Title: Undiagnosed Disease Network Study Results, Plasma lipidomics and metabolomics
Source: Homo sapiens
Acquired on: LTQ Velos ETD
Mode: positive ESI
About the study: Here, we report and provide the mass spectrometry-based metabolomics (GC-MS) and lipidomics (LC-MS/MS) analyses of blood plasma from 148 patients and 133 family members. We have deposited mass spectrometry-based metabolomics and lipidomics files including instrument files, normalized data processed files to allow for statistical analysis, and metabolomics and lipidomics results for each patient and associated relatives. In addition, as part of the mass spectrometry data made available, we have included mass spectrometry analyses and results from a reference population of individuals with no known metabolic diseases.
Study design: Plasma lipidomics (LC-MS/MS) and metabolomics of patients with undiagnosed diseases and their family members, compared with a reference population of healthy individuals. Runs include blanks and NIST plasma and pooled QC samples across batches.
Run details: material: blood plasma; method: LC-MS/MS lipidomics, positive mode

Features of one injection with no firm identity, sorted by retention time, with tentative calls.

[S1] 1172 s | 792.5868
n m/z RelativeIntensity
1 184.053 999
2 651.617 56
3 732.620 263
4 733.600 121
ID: Ion formula probably C46H83NO7P+. This scan alone may not settle the call.

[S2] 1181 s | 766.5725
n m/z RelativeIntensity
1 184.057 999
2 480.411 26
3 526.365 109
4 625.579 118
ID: Ion formula probably C44H81NO7P+. This scan alone may not settle the call.

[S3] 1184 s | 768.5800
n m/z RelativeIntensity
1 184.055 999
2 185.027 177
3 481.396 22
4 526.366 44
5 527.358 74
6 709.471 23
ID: Ion formula probably C44H81NO7P+. What was isolated is the M+2 isotope of that ion.

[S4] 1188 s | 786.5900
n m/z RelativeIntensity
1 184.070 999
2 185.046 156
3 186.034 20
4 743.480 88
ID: Ion formula probably C44H83NO8P+. What was isolated is the M+2 isotope of that ion.

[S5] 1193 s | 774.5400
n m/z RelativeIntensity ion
1 184.095 113
2 185.084 20
3 385.334 300 C26H43NO+•
4 390.303 999
5 390.918 25
6 633.618 28
7 649.614 26
8 756.672 152
ID: Ion formula probably C45H77NO7P+. This scan alone may not settle the call. Confidence 0.83.

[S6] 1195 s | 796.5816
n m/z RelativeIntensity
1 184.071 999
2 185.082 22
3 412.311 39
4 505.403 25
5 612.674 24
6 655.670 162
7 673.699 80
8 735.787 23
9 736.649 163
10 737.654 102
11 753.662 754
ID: Ion formula probably C45H83NO8P+. Some main peaks are unassigned, so the spectrum may be mixed.

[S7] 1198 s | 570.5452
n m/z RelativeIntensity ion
1 93.070 23 C7H9+
2 95.085 235 C7H11+
3 96.092 24
4 97.101 59 C7H13+
5 107.085 36 C8H11+
6 109.101 158 C8H13+
7 110.107 17
8 111.081 13 C7H11O+
9 111.117 51 C8H15+
10 121.101 135 C9H13+
11 123.117 82 C9H15+
12 125.132 23 C9H17+
13 135.117 126 C10H15+
14 137.133 37 C10H17+
15 144.177 13
16 149.132 52 C11H17+
17 151.148 21 C11H19+
18 153.127 27 C10H17O+
19 158.192 18
20 163.148 22 C12H19+
21 172.207 23
22 207.210 27 C15H27+
23 215.128 22 C11H19O4+
24 225.221 141 C15H29O+
25 254.286 69
26 272.296 181
27 311.293 29 C20H39O2+
28 570.546 999 precursor
ID: Ion formula probably C35H72NO4+. This scan alone may not settle the call. Confidence 0.65.

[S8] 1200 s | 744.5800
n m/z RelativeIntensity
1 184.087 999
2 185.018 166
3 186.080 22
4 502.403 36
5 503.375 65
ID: Ion formula probably C42H81NO7P+. What was isolated is the M+2 isotope of that ion.

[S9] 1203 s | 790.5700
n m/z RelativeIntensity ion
1 146.982 178 C2H5NaO4P+
2 585.523 174
3 607.506 419
4 731.497 999 C41H73NaO7P+ (loss of C3H9N)
5 790.572 145 precursor
ID: Ion C44H82NNaO7P+, likely [M+Na]+ of C44H82NO7P; structure open. Confidence 0.77.

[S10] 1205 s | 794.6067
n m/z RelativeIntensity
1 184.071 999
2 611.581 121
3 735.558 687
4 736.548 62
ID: Ion formula probably C46H85NO7P+. This scan alone may not settle the call.

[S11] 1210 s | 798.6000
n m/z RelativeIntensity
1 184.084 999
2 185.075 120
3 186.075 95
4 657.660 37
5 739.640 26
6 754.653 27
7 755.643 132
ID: Ion formula probably C45H85NO8P+. This scan alone may not settle the call.

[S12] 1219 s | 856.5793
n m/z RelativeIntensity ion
1 146.982 381 C2H5NaO4P+
2 469.269 22
3 513.237 42 C27H39NaO6P+
4 651.534 187
5 673.515 999
6 797.509 121 C45H75NaO8P+ (loss of C3H9N)
ID: A weak lead: PC 40:6, C48H84NO8P, [M+Na]+. Confidence 0.61.

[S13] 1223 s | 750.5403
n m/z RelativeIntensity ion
1 361.319 226
2 364.296 365 C19H43NO3P+
3 387.351 165
4 390.277 999
5 390.920 24
6 609.595 45
7 721.358 38
8 732.623 199
ID: Ion formula probably C43H77NO7P+. Confidence 0.82.

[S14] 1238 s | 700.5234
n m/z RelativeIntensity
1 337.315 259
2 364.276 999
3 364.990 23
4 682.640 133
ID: Ion formula probably C39H75NO7P+. This scan alone may not settle the call. Confidence 0.84.

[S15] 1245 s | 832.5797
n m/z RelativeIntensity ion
1 146.982 455 C2H5NaO4P+
2 341.305 88 C21H41O3+
3 489.237 49 C25H39NaO6P+
4 627.534 153 C41H71O4+
5 649.516 999
6 773.508 126 C43H75NaO8P+ (loss of C3H9N)
7 832.581 29 precursor
ID: A weak lead: PC 38:4, C46H84NO8P, [M+Na]+. Confidence 0.50.

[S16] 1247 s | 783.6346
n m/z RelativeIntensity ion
1 184.043 999
2 599.591 40
3 600.612 20
4 723.594 282 C43H82NO5P+•
5 724.597 135
6 765.768 177
ID: Likely the lipid SM 40:3;O2 (C45H87N2O6P, [M+H]+). This scan alone may not settle the call. Confidence 0.86.

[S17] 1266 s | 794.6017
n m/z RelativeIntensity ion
1 184.060 999 C8H10NO4+
2 480.444 29
3 554.359 115 C30H53NO6P+
4 653.597 163 C41H82O3P+
ID: A weak lead: PC O-38:5, C46H84NO7P, [M+H]+. Confidence 0.59.

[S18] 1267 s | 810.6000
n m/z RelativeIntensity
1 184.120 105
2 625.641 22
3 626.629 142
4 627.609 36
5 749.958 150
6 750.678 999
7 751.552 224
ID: Ion formula probably C46H85NO8P+. This scan alone may not settle the call. Some main peaks are unassigned, so the spectrum may be mixed.

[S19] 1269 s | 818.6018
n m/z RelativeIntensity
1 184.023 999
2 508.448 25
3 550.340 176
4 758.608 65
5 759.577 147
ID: Ion formula probably C48H85NO7P+. This scan alone may not settle the call.
